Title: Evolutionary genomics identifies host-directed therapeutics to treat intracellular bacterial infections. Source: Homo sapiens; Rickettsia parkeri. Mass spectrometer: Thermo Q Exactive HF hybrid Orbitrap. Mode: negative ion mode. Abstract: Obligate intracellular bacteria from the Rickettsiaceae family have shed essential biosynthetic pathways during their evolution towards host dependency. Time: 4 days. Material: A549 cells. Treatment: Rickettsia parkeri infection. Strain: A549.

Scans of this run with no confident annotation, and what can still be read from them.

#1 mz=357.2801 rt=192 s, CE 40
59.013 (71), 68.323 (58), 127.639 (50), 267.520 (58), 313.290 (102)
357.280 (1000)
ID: A weak lead: FA 24:5, C24H38O2, [M-H]-.

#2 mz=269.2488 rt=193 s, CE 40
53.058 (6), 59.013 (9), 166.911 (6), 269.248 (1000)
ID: Best ion formula, uncertain: C17H33O2-.

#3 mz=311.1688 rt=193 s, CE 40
50.919 (28), 169.179 (25), 183.011 (428) <C8H7O3S->, 223.206 (37) <C15H27O- (loss of C2O2S)>, 301.804 (65)
311.169 (1000) <C17H27O3S- (precursor)>
ID: Best ion formula, uncertain: C17H27O3S-. Confidence 0.60.
Candidates for C17H28O3S [M-H]-, with the chance of each: 4-undecan-3-ylbenzenesulfonic acid, CCCCCCCCC(CC)c1ccc(S(=O)(=O)O)cc1: 0.06; C11-LAS, CCCCCCC(CCCC)c1ccc(S(=O)(=O)O)cc1: 0.06; 4-undecan-2-ylbenzenesulfonic acid, CCCCCCCCCC(C)c1ccc(S(=O)(=O)O)cc1: 0.06; 4-undecan-4-ylbenzenesulfonic acid, CCCCCCCC(CCC)c1ccc(S(=O)(=O)O)cc1 (in silico): 0.03; 4-undecan-6-ylbenzenesulfonic acid, CCCCCC(CCCCC)c1ccc(S(=O)(=O)O)cc1: 0.03; not listed: 0.76
